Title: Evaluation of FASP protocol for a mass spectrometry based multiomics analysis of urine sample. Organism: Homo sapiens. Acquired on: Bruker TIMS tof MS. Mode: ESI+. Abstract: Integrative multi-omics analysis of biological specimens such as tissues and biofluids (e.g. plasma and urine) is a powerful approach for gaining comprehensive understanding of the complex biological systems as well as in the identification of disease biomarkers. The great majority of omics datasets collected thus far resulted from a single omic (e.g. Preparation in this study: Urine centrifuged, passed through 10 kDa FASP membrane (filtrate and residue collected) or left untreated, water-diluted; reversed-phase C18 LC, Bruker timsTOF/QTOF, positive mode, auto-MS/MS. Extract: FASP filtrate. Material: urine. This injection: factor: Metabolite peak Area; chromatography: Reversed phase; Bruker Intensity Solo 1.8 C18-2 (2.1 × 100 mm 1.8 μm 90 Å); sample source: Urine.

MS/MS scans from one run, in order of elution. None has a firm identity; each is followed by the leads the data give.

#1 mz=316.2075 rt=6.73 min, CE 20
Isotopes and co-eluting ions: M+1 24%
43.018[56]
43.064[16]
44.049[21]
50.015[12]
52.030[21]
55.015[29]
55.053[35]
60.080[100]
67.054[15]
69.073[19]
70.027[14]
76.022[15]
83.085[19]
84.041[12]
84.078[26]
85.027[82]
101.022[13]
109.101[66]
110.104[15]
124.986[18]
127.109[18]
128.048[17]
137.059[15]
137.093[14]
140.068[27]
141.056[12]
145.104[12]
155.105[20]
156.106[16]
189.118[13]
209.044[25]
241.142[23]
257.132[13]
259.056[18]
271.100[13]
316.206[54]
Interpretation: Best ion formula, uncertain: C16H30NO5+. A better scan would help confirm this. (p = 0.76)

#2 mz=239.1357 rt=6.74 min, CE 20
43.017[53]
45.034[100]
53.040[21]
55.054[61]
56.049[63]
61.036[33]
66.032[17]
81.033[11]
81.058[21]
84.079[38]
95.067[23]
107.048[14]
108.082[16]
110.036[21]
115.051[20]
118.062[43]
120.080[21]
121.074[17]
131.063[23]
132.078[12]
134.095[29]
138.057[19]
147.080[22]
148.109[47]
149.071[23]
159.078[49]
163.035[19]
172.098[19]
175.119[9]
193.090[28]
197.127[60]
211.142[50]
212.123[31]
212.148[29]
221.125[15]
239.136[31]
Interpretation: Candidate ion formulas, none certain: C12H19N2O3+ 0.23. Losses from the precursor: H2O to 221.125, CO to 211.142, C2H2O to 197.127. Small ions: 56.049 C3H6N+, 55.054 C4H7+, 45.034 C2H5O+.

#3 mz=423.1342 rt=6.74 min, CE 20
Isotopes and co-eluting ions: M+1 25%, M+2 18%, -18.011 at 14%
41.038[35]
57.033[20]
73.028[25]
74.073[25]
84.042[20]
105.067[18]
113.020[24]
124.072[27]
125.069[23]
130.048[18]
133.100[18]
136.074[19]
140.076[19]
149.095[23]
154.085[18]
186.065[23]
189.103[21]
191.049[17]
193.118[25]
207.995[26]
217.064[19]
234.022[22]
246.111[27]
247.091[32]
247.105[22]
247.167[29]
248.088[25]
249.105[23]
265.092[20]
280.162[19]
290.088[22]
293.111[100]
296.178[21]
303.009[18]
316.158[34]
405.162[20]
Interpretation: Best ion formula, uncertain: C19H23N2O9+. This ion alone may not settle the call. (p = 0.57)

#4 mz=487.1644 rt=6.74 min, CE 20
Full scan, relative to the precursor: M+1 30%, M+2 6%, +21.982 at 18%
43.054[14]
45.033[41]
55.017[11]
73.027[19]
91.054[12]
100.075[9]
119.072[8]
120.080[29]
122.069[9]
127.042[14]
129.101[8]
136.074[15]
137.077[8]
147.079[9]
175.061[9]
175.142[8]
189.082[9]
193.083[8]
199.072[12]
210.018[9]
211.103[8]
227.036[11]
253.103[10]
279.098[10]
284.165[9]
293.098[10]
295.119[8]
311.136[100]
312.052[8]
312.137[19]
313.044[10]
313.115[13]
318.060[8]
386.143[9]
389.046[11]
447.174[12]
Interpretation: Candidate ion formulas, none certain: C19H27N4O11+ 0.14. Losses from the precursor: C6H8O6 to 311.136. Small ions: 73.027 C3H5O2+, 45.033 C2H5O+, 43.054 C3H7+.

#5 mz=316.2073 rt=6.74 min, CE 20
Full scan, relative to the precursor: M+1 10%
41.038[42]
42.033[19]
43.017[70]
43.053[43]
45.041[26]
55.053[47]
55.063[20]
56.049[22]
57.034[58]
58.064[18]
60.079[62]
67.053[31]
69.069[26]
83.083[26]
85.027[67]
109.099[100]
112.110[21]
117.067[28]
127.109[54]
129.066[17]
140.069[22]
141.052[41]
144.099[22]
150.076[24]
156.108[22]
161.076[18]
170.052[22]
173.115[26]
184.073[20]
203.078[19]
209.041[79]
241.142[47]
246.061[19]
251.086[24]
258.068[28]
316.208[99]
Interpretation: Best ion formula, uncertain: C16H30NO5+. A better scan would help confirm this. (p = 0.75)

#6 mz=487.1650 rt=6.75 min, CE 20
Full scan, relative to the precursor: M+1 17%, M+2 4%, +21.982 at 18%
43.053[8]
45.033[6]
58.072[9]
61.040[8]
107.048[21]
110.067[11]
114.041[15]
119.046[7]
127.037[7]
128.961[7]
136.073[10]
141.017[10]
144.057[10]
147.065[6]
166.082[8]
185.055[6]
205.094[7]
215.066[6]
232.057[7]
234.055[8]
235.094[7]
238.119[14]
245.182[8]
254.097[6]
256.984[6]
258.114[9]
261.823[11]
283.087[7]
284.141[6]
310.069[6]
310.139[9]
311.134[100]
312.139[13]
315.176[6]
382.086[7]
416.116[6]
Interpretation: Losses from the precursor: C6H8O6 to 311.134. Small ions: 45.033 C2H5O+, 43.053 C3H7+.

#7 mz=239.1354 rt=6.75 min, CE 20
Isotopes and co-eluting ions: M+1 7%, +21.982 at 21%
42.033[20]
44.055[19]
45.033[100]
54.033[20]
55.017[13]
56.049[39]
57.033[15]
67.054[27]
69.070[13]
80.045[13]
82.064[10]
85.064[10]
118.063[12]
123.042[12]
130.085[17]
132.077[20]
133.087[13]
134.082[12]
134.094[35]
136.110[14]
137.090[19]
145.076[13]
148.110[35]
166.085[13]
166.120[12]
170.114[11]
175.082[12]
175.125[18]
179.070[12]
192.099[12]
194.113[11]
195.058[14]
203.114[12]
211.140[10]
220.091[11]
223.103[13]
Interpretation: Candidate ion formulas, none certain: C12H19N2O3+ 0.60. Top candidate: [M+H]+ of C12H18N2O3. Losses from the precursor: CO to 211.140, 2 H2O to 203.114, CH3NO to 194.113. Small ions: 56.049 C3H6N+, 45.033 C2H5O+, 42.033 C2H4N+.

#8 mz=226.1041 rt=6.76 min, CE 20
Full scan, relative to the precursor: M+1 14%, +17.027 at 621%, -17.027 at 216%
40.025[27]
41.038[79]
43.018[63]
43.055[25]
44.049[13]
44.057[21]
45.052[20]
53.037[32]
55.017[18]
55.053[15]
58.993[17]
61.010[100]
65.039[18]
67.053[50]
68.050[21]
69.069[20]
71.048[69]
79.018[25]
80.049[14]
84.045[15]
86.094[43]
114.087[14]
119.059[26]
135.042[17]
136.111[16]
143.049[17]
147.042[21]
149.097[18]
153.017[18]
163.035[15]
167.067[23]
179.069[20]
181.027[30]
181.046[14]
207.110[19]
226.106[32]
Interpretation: Composition C11H16NO4+; not identified further. This ion alone may not settle the call. (p = 0.97)

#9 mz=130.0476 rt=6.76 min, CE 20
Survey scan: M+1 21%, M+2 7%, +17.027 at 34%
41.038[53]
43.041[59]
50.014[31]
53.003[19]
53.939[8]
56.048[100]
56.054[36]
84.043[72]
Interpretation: Losses from the precursor: CH2O2 to 84.043, C2H2O3 to 56.048. Small ions: 56.048 C3H6N+, 41.038 C3H5+.

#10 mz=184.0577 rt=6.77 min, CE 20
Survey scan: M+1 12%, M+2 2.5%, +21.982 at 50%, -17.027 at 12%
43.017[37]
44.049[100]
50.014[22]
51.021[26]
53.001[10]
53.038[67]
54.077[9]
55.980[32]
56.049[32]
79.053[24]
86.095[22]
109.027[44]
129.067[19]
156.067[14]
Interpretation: Best ion formula, uncertain: C8H10NO4+. A better scan would help confirm this. (p = 0.90).
Candidates for C8H9NO4 [M+H]+, with the chance of each: 2-[(5-methylfuran-2-carbonyl)amino]acetic acid, Cc1ccc(C(=O)NCC(=O)O)o1 (14%); 2-[(2-methylfuran-3-carbonyl)amino]acetic acid, Cc1occc1C(=O)NCC(=O)O (7%); not listed (79%)

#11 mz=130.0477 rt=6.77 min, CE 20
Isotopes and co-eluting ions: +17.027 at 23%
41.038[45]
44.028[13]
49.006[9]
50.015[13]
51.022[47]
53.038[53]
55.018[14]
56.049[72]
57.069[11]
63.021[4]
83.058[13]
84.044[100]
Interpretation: Best ion formula, uncertain: C5H8NO3+. (p = 0.75).
Candidates for C5H7NO3 [M+H]+, with the chance of each: Pyroglutamic acid, O=C1CCC(C(=O)O)N1 (23%); not listed (77%)

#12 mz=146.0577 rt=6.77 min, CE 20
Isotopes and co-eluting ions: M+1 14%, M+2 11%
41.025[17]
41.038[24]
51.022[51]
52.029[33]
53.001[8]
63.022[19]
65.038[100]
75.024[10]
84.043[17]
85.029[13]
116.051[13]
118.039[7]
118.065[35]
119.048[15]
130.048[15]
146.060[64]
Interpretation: Composition C9H8NO+; not identified further. A better scan would help confirm this. (p = 0.91)

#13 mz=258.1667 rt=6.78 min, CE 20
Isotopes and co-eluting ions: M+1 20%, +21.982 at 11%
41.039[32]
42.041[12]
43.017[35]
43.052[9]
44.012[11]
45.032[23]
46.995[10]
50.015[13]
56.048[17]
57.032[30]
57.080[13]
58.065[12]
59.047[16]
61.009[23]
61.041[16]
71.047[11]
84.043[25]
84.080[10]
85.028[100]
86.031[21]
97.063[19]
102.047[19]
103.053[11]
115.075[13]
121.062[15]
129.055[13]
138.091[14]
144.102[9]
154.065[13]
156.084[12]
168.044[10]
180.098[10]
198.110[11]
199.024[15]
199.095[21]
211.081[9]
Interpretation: Best ion formula, uncertain: C13H24NO4+. (p = 0.63)

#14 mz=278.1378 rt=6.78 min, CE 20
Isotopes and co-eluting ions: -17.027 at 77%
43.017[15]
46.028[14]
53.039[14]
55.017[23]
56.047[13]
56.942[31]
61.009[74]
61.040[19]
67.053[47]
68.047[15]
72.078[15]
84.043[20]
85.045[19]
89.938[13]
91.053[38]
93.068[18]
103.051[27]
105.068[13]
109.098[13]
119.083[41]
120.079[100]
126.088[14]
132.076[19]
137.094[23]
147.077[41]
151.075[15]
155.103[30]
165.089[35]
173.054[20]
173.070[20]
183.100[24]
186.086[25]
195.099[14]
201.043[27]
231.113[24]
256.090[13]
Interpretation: Small ions: 55.017 C3H3O+, 53.039 C4H5+, 43.017 C2H3O+.

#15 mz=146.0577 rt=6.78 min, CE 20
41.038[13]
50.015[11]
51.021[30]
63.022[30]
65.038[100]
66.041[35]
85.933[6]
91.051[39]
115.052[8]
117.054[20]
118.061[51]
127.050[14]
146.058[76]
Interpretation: Composition C9H8NO+; not identified further. A better scan would help confirm this. (p = 0.97)

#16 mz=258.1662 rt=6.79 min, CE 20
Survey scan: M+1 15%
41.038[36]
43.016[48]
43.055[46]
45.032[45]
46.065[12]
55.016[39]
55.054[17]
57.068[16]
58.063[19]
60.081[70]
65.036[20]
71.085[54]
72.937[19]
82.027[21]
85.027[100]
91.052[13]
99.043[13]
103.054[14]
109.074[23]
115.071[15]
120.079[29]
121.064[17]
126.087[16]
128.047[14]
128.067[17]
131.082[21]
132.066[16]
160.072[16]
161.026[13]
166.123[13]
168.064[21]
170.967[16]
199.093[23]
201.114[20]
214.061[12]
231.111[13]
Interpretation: Best ion formula, uncertain: C13H24NO4+. A better scan would help confirm this. (p = 0.78)
